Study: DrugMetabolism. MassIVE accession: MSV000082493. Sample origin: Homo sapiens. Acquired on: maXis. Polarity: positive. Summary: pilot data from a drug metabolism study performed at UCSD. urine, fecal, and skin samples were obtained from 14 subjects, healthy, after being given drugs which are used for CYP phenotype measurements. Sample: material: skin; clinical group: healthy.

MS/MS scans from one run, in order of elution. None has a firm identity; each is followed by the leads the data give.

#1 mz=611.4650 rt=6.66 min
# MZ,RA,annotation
83.086,123,C6H11+
108.083,179,
117.090,90,C6H13O2+
179.180,106,C13H23+
189.109,229,
199.154,100,
219.212,93,
269.225,103,C20H29+
289.229,126,
290.146,106,
295.223,96,C18H31O3+
307.154,96,C17H23O5+
329.214,103,
359.206,129,
371.104,113,
423.363,999,C30H47O+ (C9H16O4 lost)
423.667,146,
424.366,750,
425.358,120,C26H49O4+ (C13H14O lost)
591.461,136,
608.461,103,
609.504,229,
Annotation: Tentative composition C39H63O5+. This spectrum alone may not be enough to confirm it. Estimated probability 0.50.

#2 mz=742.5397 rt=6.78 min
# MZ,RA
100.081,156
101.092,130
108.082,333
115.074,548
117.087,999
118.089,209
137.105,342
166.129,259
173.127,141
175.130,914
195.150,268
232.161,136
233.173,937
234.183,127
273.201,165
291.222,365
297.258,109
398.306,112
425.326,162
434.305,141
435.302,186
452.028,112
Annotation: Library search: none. No confident formula. Low-mass fragments fit 108.082 C7H10N+.

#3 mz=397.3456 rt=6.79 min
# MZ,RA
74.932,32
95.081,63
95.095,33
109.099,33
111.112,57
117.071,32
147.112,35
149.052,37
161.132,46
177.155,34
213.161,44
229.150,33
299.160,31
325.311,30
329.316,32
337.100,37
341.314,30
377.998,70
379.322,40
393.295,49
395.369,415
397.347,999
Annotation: Tentative composition C28H45O+. This scan alone may not settle the call.

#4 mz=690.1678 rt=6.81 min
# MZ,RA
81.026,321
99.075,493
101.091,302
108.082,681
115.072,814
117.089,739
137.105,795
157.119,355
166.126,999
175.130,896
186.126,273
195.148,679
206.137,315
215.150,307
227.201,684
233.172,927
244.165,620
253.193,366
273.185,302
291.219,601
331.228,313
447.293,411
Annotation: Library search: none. No confident formula. Low-mass fragments fit 108.082 C7H10N+.

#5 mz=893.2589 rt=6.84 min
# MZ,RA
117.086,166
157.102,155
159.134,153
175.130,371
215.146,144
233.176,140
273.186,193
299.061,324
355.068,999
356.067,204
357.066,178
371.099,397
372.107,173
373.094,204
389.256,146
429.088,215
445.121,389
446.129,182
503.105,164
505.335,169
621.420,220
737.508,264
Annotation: Likely siloxane background ion. This scan alone may not settle the call. Estimated probability 0.93.

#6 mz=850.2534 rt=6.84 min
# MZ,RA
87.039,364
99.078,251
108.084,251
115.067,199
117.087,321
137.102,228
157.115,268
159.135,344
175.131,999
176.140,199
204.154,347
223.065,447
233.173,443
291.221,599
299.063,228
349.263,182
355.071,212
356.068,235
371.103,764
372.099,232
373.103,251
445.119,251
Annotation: Likely siloxane background ion. This scan alone may not settle the call. Estimated probability 0.93.

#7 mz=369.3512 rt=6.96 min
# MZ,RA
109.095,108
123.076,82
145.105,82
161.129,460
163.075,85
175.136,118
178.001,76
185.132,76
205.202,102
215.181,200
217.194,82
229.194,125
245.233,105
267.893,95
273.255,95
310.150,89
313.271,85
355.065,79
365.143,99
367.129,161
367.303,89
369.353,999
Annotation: Ion formula C27H45+; adduct and structure open. This scan alone may not settle the call.

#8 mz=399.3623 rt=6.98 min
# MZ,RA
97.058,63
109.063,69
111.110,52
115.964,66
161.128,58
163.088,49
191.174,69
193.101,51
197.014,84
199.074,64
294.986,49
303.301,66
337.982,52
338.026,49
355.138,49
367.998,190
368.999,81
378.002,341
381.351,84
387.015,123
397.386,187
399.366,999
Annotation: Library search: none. No confident formula. Mass differences fit H2O to 381.351.

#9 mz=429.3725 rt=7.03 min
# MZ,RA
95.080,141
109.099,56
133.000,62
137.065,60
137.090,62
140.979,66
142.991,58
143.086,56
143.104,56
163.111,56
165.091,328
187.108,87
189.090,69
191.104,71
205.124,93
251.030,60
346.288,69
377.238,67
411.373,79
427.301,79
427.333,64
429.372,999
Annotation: Tentative composition C29H49O2+.

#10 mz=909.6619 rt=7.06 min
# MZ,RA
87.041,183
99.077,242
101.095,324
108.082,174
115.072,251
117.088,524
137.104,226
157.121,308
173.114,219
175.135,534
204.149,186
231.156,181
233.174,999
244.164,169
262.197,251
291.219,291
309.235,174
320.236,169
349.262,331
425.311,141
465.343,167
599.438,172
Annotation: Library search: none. No confident formula. Low-mass fragments fit 108.082 C7H10N+.

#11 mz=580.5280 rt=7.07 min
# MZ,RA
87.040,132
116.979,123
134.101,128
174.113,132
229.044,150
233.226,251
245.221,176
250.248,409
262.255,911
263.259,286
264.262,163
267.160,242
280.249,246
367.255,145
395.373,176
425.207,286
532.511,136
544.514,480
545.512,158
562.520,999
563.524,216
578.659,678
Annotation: Probably Cer 36:2;O3, C36H69NO4, as [M+H]+.

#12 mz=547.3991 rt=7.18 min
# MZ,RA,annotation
85.097,31,
113.131,67,C8H17+
159.113,40,
181.125,35,
193.012,181,C9H5O5+
232.107,31,
233.134,41,
234.084,38,
298.350,56,
305.138,999,C17H21O5+
306.139,142,
323.146,143,C17H23O6+
324.151,47,
325.162,30,
337.101,38,
357.202,30,
367.190,32,
395.241,32,
435.270,44,C25H39O6+ (C8H16 lost)
494.005,35,
519.310,32,
545.401,74,
Annotation: Ion C33H55O6+, likely [M+H]+ of C33H54O6; structure open. Estimated probability 0.91.
Candidates for C33H54O6 [M+H]+, with the chance of each: Tris(2-ethylhexyl)trimellitate, CCCCC(CC)COC(=O)c1ccc(C(=O)OCC(CC)CCCC)c(C(=O)OCC(CC)CCCC)c1 (30%) | trioctyl benzene-1,2,4-tricarboxylate, CCCCCCCCOC(=O)c1ccc(C(=O)OCCCCCCCC)c(C(=O)OCCCCCCCC)c1 (14%) | tris(6-methylheptyl) benzene-1,2,4-tricarboxylate, CC(C)CCCCCOC(=O)c1ccc(C(=O)OCCCCCC(C)C)c(C(=O)OCCCCCC(C)C)c1 (9%) | trioctan-2-yl benzene-1,2,4-tricarboxylate, CCCCCCC(C)OC(=O)c1ccc(C(=O)OC(C)CCCCCC)c(C(=O)OC(C)CCCCCC)c1 (4%) | something else (43%)

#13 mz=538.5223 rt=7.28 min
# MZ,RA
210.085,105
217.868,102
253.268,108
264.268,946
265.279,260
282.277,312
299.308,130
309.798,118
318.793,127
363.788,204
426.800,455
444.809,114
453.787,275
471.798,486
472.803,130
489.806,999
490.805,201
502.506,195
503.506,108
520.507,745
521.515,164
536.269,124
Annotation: Tentative composition C34H68NO3+. Much of the strong signal is not assigned to this ion.

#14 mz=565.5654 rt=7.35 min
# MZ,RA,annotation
157.160,14,
281.205,15,
281.295,86,C18H37N2+
282.280,377,C18H36NO+
283.282,83,
284.291,20,
299.260,16,
299.307,121,C18H39N2O+
300.312,33,
307.273,14,
308.356,15,
309.329,170,
310.310,526,C20H40NO+
311.315,113,
312.324,36,C20H42NO+
327.338,83,C20H43N2O+
328.342,37,
337.088,20,
528.458,16,
546.527,37,
563.373,14,
565.567,999,C36H73N2O2+ (precursor)
Annotation: Likely N-[2-(hexadecanoylamino)ethyl]octadecanamide, CCCCCCCCCCCCCCCCCC(=O)NCCNC(=O)CCCCCCCCCCCCCCC or a close isomer (C36H72N2O2, [M+H]+). Estimated probability 0.71.
Candidates for C36H72N2O2 [M+H]+, with the chance of each: N-[2-(hexadecanoylamino)ethyl]octadecanamide, CCCCCCCCCCCCCCCCCC(=O)NCCNC(=O)CCCCCCCCCCCCCCC (71%) | something else (29%)

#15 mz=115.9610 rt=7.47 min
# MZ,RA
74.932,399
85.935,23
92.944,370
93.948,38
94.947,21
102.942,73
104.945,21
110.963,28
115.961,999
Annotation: Likely inorganic or metal-containing ion. This scan alone may not settle the call. Estimated probability 0.78.

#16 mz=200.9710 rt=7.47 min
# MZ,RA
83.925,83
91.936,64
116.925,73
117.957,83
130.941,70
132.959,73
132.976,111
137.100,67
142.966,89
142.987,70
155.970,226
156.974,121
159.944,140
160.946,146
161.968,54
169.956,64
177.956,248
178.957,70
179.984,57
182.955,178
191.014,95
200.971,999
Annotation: Likely inorganic or metal-containing ion. This scan alone may not settle the call. Estimated probability 0.76.

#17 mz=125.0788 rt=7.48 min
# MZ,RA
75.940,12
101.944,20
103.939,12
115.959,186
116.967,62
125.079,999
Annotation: Likely inorganic or metal-containing ion. This scan alone may not settle the call. Estimated probability 0.54.

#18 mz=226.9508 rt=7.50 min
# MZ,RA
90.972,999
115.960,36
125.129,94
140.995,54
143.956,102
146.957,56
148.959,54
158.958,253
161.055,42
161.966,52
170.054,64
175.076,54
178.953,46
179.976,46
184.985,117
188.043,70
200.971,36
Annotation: Probably not a sample metabolite as such: salt cluster ion, C3HO4F3Na3+. Estimated probability 0.97.

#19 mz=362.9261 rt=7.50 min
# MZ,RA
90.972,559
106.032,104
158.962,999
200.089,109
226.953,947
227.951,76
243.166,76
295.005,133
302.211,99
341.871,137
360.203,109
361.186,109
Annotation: Likely inorganic or metal-containing ion. Estimated probability 0.80.

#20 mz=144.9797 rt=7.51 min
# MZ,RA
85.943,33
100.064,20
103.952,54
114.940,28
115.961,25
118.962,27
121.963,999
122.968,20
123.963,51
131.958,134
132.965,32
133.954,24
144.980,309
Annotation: Likely inorganic or metal-containing ion. Estimated probability 0.80.

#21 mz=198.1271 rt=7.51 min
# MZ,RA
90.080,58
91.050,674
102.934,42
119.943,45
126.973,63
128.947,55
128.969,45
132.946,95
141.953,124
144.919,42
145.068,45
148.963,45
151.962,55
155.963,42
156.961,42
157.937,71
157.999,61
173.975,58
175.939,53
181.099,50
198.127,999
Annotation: Ion formula C14H16N+; adduct and structure open. This scan alone may not settle the call.

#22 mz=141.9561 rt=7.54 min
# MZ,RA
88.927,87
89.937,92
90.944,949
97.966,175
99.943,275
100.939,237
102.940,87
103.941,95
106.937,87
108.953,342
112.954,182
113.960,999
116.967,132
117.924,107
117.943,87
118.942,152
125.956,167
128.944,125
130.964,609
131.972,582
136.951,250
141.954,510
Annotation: Likely inorganic or metal-containing ion. Estimated probability 0.80.

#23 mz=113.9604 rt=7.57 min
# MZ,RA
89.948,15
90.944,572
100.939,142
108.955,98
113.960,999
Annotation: Likely inorganic or metal-containing ion. Estimated probability 0.80.

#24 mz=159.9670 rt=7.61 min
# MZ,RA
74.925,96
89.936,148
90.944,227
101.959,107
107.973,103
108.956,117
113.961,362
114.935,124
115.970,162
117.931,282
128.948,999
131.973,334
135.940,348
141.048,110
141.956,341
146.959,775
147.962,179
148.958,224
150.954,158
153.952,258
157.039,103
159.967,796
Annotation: Likely inorganic or metal-containing ion. This scan alone may not settle the call. Estimated probability 0.76.
